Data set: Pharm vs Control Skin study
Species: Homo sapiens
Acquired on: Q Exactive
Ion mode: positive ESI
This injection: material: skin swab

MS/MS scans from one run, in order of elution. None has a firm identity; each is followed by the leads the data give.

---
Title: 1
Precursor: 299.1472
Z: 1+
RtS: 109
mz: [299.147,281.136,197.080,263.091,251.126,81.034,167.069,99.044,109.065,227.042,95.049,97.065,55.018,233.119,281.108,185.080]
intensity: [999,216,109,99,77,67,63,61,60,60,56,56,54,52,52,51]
annotation: ["C13H24NaO6+ precursor","C13H22NaO5+","C10H13O4+",null,"C12H20NaO4+","C5H5O+",null,"C5H7O2+","C7H9O+",null,"C6H7O+","C6H9O+","C3H3O+",null,null,"C9H13O4+"]
-> Best ion formula, uncertain: C13H24NaO6+.

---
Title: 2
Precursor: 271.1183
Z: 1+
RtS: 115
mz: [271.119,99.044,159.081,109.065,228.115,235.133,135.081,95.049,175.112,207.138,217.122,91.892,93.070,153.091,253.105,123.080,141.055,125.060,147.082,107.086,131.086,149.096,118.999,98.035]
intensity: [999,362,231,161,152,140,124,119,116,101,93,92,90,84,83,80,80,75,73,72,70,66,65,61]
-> Candidate ion formulas, none certain: C13H19O6+ (71% of fragment height). The first would be C13H18O6 as [M+H]+. Assuming C13H19O6+: assigned ions: 175.112 C12H15O+, 159.081 C11H11O+, 153.091 C9H13O2+, 149.096 C10H13O+, 141.055 C7H9O3+, 135.081 C9H11O+, 131.086 C10H11+, 125.060 C7H9O2+, 109.065 C7H9O+, 107.086 C8H11+, 99.044 C5H7O2+, 95.049 C6H7O+, 93.070 C7H9+. Precursor loses C6H10O4 to 125.060, C6H10O5 to 109.065.

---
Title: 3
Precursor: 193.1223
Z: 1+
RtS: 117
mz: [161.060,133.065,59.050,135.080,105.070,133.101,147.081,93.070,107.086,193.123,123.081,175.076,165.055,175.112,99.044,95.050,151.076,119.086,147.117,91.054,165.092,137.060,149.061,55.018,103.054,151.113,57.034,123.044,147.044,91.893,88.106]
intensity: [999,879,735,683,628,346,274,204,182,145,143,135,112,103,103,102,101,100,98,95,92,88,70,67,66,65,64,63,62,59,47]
annotation: [null,"C9H9O+","C3H7O+","C9H11O+","C8H9+","C10H13+","C10H11O+","C7H9+","C8H11+","C12H17O2+ precursor",null,null,null,"C12H15O+","C5H7O2+","C6H7O+","C9H11O2+","C9H11+","C11H15+","C7H7+","C10H13O2+","C8H9O2+",null,"C3H3O+","C8H7+","C10H15O+","C3H5O+","C7H7O2+",null,null,null]
-> Composition C12H17O2+; not identified further.

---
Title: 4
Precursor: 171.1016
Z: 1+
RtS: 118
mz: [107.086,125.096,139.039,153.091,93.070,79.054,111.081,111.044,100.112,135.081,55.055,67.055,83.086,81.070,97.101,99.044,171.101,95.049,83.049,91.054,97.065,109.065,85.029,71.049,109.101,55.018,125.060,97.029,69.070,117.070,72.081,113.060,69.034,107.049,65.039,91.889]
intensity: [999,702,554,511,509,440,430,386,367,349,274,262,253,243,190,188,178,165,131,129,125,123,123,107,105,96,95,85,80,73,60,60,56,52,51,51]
annotation: ["C8H11+",null,null,"C9H13O2+","C7H9+","C6H7+","C7H11O+","C6H7O2+",null,"C9H11O+","C4H7+","C5H7+","C6H11+","C6H9+","C7H13+","C5H7O2+","C9H15O3+ precursor","C6H7O+","C5H7O+","C7H7+","C6H9O+","C7H9O+","C4H5O2+","C4H7O+","C8H13+","C3H3O+","C7H9O2+","C5H5O2+","C5H9+","C9H9+",null,"C6H9O2+","C4H5O+","C7H7O+","C5H5+",null]
-> Likely formula C9H14O3 ([M+H]+, ion C9H15O3+).

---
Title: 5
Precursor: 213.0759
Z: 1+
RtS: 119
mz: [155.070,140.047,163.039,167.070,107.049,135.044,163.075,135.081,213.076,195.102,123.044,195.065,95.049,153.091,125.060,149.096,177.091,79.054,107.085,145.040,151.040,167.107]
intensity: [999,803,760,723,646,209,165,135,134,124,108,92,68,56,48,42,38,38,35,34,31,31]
annotation: ["C8H11O3+","C7H8O3+•","C9H7O3+","C9H11O3+","C7H7O+","C8H7O2+",null,"C9H11O+","C10H13O5+ precursor",null,"C7H7O2+","C10H11O4+","C6H7O+",null,"C7H9O2+",null,null,null,null,null,null,null]
-> Tentatively Danielone, COc1cc(C(=O)CO)cc(OC)c1O (C10H12O5, [M+H]+).
Ranked candidates for C10H12O5 [M+H]+: Danielone, COc1cc(C(=O)CO)cc(OC)c1O (0.67); none of these (0.33)

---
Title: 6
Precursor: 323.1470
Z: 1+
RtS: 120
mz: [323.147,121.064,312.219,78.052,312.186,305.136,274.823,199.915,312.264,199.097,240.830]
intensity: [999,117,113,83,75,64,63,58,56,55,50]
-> Composition C15H24NaO6+; not identified further. This scan alone may not settle the call.

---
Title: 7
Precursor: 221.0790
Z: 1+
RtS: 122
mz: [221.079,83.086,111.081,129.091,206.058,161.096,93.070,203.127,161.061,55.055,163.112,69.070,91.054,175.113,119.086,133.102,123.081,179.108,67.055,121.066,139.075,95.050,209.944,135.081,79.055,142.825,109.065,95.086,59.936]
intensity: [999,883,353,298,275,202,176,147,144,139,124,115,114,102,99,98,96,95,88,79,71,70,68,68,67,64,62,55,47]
annotation: ["C10H14NaO4+ precursor","C6H11+","C7H11O+","C7H13O2+",null,null,"C7H9+",null,"C10H9O2+","C4H7+",null,"C5H9+","C7H7+",null,"C9H11+",null,null,null,"C5H7+","C8H9O+","C8H11O2+","C6H7O+",null,"C9H11O+","C6H7+",null,"C7H9O+","C7H11+",null]
-> Best ion formula, uncertain: C10H14NaO4+. This ion alone may not settle the call.

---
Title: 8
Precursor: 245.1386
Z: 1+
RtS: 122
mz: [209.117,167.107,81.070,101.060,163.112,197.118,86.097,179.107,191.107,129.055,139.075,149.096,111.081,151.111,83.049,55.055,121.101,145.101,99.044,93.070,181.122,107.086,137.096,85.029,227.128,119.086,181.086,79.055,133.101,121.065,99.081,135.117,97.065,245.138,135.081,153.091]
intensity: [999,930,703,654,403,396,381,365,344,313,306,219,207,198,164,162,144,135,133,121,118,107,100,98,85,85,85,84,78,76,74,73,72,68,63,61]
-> Precursor loses 2 H2O to 209.117, 3 H2O to 191.107, CH2O2 + H2O to 181.122. Low-mass fragments fit 167.107 C10H15O2+, 153.091 C9H13O2+, 151.111 C10H15O+, 137.096 C9H13O+, 135.117 C10H15+, 129.055 C6H9O3+, 121.101 C9H13+, 111.081 C7H11O+, 107.086 C8H11+, 101.060 C5H9O2+, 99.081 C6H11O+, 99.044 C5H7O2+, 97.065 C6H9O+, 93.070 C7H9+, 86.097 C5H12N+, 85.029 C4H5O2+, 83.049 C5H7O+, 81.070 C6H9+, 79.055 C6H7+, 55.055 C4H7+.
